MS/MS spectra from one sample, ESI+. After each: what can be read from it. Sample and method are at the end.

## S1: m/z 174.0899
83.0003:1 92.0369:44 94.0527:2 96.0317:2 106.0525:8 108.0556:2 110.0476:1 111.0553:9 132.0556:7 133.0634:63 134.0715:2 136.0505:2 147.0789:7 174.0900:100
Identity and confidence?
Mass differences fit HCN to 147.0789. Small ions: 132.0556 C7H6N3+. Formula: undetermined. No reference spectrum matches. Elutes at 6.2 min.

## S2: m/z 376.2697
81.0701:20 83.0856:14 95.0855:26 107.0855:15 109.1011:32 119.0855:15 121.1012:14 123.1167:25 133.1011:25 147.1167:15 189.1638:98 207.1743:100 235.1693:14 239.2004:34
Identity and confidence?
Small ions: 147.1167 C11H15+, 133.1011 C10H13+, 123.1167 C9H15+, 121.1012 C9H13+, 119.0855 C9H11+, 109.1011 C8H13+, 107.0855 C8H11+, 95.0855 C7H11+, 83.0856 C6H11+, 81.0701 C6H9+. Formula candidates: C19H38NO6+ (78% of fragment height). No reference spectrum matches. Elutes at 6.0 min.

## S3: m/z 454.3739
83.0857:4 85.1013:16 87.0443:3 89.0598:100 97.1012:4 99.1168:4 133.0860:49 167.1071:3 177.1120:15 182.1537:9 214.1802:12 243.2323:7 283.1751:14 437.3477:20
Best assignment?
[M+NH4]+ of C23H48O7; a weak lead is CCCCCCCCCCCOCCOCCOCCOCCOCCOCCO or something close to it. Class: Organooxygen compounds. Elutes at 6.2 min.
Candidates for C23H48O7 [M+NH4]+, with the chance of each: CCCCCCCCCCCOCCOCCOCCOCCOCCOCCO 0.65; something else 0.35
Peak assignments: m/z 437.3477 C23H49O7+ loss of NH3; m/z 283.1751 C12H27O7+ loss of C11H25N; m/z 243.2323 C15H31O2+; m/z 214.1802 C12H24NO2+; m/z 182.1537 C11H20NO+; m/z 177.1120 C8H17O4+; m/z 133.0860 C6H13O3+; m/z 97.1012 C7H13+; m/z 89.0598 C4H9O2+; m/z 85.1013 C6H13+

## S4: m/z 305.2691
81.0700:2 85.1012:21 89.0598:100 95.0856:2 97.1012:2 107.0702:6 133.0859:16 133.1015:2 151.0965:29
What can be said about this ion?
Likely 2-[2-(2-undecoxyethoxy)ethoxy]ethanol, CCCCCCCCCCCOCCOCCOCCO or a close isomer (C17H36O4, [M+H]+). Class: Organooxygen compounds. Elutes at 6.2 min.
Candidates for C17H36O4 [M+H]+, with the chance of each: 2-[2-(2-undecoxyethoxy)ethoxy]ethanol, CCCCCCCCCCCOCCOCCOCCO 0.71; 2-[2-[2-(8-methyldecoxy)ethoxy]ethoxy]ethanol, CCC(C)CCCCCCCOCCOCCOCCO 0.03; something else 0.26
Peak assignments: m/z 151.0965 C6H15O4+ loss of C11H22; m/z 107.0702 C4H11O3+ loss of C13H26O; m/z 85.1012 C6H13+

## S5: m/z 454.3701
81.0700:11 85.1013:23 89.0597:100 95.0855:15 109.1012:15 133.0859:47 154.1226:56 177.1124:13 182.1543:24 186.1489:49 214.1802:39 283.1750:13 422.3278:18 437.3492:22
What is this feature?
Small ions: 154.1226 C9H16NO+, 133.0859 C6H13O3+, 109.1012 C8H13+, 95.0855 C7H11+, 89.0597 C4H9O2+, 85.1013 C6H13+, 81.0700 C6H9+. Possible markers: 133.0859 (polyethylene glycol unit), 89.0597 (polyethylene glycol unit). Formula: undetermined. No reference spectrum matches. Elutes at 6.2 min.

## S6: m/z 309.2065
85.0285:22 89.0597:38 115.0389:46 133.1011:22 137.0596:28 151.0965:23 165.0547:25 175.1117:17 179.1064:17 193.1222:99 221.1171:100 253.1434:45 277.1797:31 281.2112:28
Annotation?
Likely formula C18H28O4 ([M+H]+, ion C18H29O4+). Elutes at 6.0 min.
Peak assignments: m/z 281.2112 C17H29O3+ loss of CO; m/z 277.1797 C17H25O3+ loss of CH4O; m/z 253.1434 C14H21O4+ loss of C4H8; m/z 221.1171 C13H17O3+ loss of C5H12O; m/z 193.1222 C12H17O2+ loss of C6H12O2; m/z 179.1064 C11H15O2+ loss of C7H14O2; m/z 175.1117 C12H15O+ loss of C6H14O3; m/z 165.0547 C9H9O3+ loss of C9H20O; m/z 151.0965 C6H15O4+ loss of C12H14; m/z 137.0596 C8H9O2+ loss of C10H20O2; m/z 133.1011 C10H13+ loss of C8H16O4; m/z 115.0389 C5H7O3+ loss of C13H22O; m/z 85.0285 C4H5O2+

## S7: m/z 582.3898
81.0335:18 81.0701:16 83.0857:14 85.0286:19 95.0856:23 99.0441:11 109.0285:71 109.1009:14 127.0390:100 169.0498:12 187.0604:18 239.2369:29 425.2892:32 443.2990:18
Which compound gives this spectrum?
Small ions: 169.0498 C8H9O4+, 127.0390 C6H7O3+, 109.1009 C8H13+, 109.0285 C6H5O2+, 99.0441 C5H7O2+, 95.0856 C7H11+, 85.0286 C4H5O2+, 83.0857 C6H11+, 81.0701 C6H9+, 81.0335 C5H5O+. Formula candidates: C34H52N3O5+ (95% of fragment height). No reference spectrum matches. Elutes at 6.1 min.

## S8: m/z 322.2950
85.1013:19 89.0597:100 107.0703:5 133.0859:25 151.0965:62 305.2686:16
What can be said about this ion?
[M+NH4]+ of C17H36O4; a weak lead is 2-[2-(2-undecoxyethoxy)ethoxy]ethanol, CCCCCCCCCCCOCCOCCOCCO or something close to it. Class: Organooxygen compounds. Elutes at 6.2 min.
Candidates for C17H36O4 [M+NH4]+, with the chance of each: 2-[2-(2-undecoxyethoxy)ethoxy]ethanol, CCCCCCCCCCCOCCOCCOCCO 0.69; 2-[2-[2-(9-methyldecoxy)ethoxy]ethoxy]ethanol, CC(C)CCCCCCCCOCCOCCOCCO 0.07; something else 0.24
Peak assignments: m/z 305.2686 C17H37O4+ loss of NH3; m/z 151.0965 C6H15O4+ loss of C11H25N; m/z 107.0703 C4H11O3+; m/z 85.1013 C6H13+

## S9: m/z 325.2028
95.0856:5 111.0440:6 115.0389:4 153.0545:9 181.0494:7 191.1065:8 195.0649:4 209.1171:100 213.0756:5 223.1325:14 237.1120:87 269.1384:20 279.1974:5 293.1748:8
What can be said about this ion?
Small ions: 111.0440 C6H7O2+. Formula: undetermined. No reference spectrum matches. Elutes at 5.9 min.

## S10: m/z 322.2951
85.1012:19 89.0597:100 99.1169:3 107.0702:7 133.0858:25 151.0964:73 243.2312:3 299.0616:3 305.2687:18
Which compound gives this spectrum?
[M+NH4]+ of C17H36O4; a weak lead is 2-[2-(2-undecoxyethoxy)ethoxy]ethanol, CCCCCCCCCCCOCCOCCOCCO or something close to it. Class: Organooxygen compounds. Elutes at 6.2 min.
Candidates for C17H36O4 [M+NH4]+, with the chance of each: 2-[2-(2-undecoxyethoxy)ethoxy]ethanol, CCCCCCCCCCCOCCOCCOCCO 0.69; 2-[2-[2-(9-methyldecoxy)ethoxy]ethoxy]ethanol, CC(C)CCCCCCCCOCCOCCOCCO 0.07; something else 0.24
Peak assignments: m/z 305.2687 C17H37O4+ loss of NH3; m/z 151.0964 C6H15O4+ loss of C11H25N; m/z 107.0702 C4H11O3+; m/z 85.1012 C6H13+

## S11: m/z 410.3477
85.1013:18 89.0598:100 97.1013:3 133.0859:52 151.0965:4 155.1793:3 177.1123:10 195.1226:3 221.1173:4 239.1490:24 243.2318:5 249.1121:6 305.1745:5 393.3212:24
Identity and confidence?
[M+NH4]+ of C21H44O6; a weak lead is 2-[2-[2-[2-(2-undecoxyethoxy)ethoxy]ethoxy]ethoxy]ethanol, CCCCCCCCCCCOCCOCCOCCOCCOCCO or something close to it. Class: Organooxygen compounds. Elutes at 6.2 min.
Candidates for C21H44O6 [M+NH4]+, with the chance of each: 2-[2-[2-[2-(2-undecoxyethoxy)ethoxy]ethoxy]ethoxy]ethanol, CCCCCCCCCCCOCCOCCOCCOCCOCCO 0.66; CC(C)CCCCCCCCOCCOCCOCCOCCOCCO 0.05; something else 0.29
Peak assignments: m/z 393.3212 C21H45O6+ loss of NH3; m/z 239.1490 C10H23O6+ loss of C11H25N; m/z 151.0965 C6H15O4+; m/z 85.1013 C6H13+

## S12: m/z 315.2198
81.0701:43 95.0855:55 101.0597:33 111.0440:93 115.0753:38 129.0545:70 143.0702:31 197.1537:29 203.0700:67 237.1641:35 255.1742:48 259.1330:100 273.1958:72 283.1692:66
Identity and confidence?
Small ions: 115.0753 C6H11O2+, 111.0440 C6H7O2+, 101.0597 C5H9O2+, 95.0855 C7H11+, 81.0701 C6H9+. Formula: undetermined. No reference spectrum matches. Elutes at 6.1 min.

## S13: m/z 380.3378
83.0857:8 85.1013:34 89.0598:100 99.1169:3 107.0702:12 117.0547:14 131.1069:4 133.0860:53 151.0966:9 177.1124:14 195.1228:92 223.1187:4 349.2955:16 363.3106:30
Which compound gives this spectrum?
Likely 3,6,9,12-Tetraoxatetracosan-1-ol, CCCCCCCCCCCCOCCOCCOCCOCCO or a close isomer (C20H42O5, [M+NH4]+). Class: Organooxygen compounds. Elutes at 6.1 min.
Candidates for C20H42O5 [M+NH4]+, with the chance of each: 3,6,9,12-Tetraoxatetracosan-1-ol, CCCCCCCCCCCCOCCOCCOCCOCCO 0.82; 2-[2-[2-[2-(3-methylundecoxy)ethoxy]ethoxy]ethoxy]ethanol, CCCCCCCCC(C)CCOCCOCCOCCOCCO 0.06; something else 0.12
Peak assignments: m/z 363.3106 C20H43O5+ loss of NH3; m/z 349.2955 C19H41O5+ loss of CH5N; m/z 195.1228 C8H19O5+ loss of C12H27N; m/z 151.0966 C6H15O4+; m/z 117.0547 C5H9O3+; m/z 107.0702 C4H11O3+; m/z 85.1013 C6H13+; m/z 83.0857 C6H11+

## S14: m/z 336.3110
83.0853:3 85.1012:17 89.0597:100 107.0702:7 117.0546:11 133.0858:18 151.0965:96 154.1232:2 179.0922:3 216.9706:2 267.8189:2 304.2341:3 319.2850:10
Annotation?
Likely Triethylene Glycol Monododecyl Ether, CCCCCCCCCCCCOCCOCCOCCO or a close isomer (C18H38O4, [M+NH4]+). Class: Organooxygen compounds. Elutes at 6.2 min.
Candidates for C18H38O4 [M+NH4]+, with the chance of each: Triethylene Glycol Monododecyl Ether, CCCCCCCCCCCCOCCOCCOCCO 0.71; 2-[2-[2-(10-methylundecoxy)ethoxy]ethoxy]ethanol, CC(C)CCCCCCCCCOCCOCCOCCO 0.06; 2-[2-[2-(3-methylundecoxy)ethoxy]ethoxy]ethanol, CCCCCCCCC(C)CCOCCOCCOCCO 0.05; 2-[2-[2-(9-methylundecoxy)ethoxy]ethoxy]ethanol, CCC(C)CCCCCCCCOCCOCCOCCO 0.04; 2-[2-[2-(5-methylundecoxy)ethoxy]ethoxy]ethanol, CCCCCCC(C)CCCCOCCOCCOCCO 0.03; something else 0.11
Peak assignments: m/z 319.2850 C18H39O4+ loss of NH3; m/z 151.0965 C6H15O4+ loss of C12H27N; m/z 117.0546 C5H9O3+; m/z 107.0702 C4H11O3+; m/z 85.1012 C6H13+

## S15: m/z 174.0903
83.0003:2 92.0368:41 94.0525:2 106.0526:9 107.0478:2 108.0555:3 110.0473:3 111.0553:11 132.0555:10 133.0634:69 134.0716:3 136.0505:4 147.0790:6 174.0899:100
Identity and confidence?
Small ions: 132.0555 C7H6N3+. Formula: undetermined. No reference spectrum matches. Elutes at 6.0 min.

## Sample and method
Source given for the study: environmental samples
Instrument: Q Exactive
Study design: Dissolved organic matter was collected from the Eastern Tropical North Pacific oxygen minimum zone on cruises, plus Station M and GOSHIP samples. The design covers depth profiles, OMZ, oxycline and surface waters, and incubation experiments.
Extract: solid phase extraction (PPL), methanol
Method: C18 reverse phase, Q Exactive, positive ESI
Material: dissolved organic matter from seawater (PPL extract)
Dataset: Lab ETNP 2017 and 2018
Keywords: DOM, marine metabolomes
